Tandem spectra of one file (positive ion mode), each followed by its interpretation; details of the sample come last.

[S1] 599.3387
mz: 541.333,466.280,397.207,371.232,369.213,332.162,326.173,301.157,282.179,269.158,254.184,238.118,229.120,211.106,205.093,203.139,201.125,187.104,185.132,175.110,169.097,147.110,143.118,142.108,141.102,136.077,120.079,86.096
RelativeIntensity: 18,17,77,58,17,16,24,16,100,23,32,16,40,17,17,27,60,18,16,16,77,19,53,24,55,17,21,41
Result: Low-mass fragments fit 143.118 C7H15N2O+, 141.102 C7H13N2O+, 86.096 C5H12N+. No confident formula. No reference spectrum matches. Observed at 220 s.

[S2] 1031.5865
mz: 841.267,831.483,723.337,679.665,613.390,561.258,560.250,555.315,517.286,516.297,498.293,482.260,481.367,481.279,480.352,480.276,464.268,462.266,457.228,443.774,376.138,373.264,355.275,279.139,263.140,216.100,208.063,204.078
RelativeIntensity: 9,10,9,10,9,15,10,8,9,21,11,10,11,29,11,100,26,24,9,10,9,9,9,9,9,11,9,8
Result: Ion formula probably C52H91N2O14S2+. Observed at 262 s.
Peaks:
464.268: C22H42NO7S+
373.264: C26H33N2+
355.275: C23H35N2O+
279.139: C19H19O2+
263.140: C14H19N2O3+

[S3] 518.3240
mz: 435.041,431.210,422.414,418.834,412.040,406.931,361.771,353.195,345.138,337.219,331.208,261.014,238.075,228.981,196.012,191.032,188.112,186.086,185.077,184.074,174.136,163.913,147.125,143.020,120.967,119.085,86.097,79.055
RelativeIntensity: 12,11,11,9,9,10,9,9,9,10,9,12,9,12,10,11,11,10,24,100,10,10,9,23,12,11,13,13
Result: Tentatively the lipid LPC 18:3 (C26H48NO7P, [M+H]+). Observed at 374 s.
Peaks:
191.032: C3H12O7P+
184.074: C5H15NO4P+
119.085: C9H11+
86.097: C5H12N+
79.055: C6H7+

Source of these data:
Organism: Mus musculus
Acquired on: maXis
Study design: Untargeted metabolomics of duodenum tissue from germ-free and specific-pathogen-free mice to see how the gut microbiota shapes the small-intestine metabolome, including bile acids. Several animals per group, with QC mixes and blanks.
Method: C18 reverse phase, ESI positive, maXis impact HD
Material: duodenum tissue
Extract: methanol-water (7:3)
Genotype: specific pathogen free
Title: GF vs. SPF Mouse Duodenum
Repository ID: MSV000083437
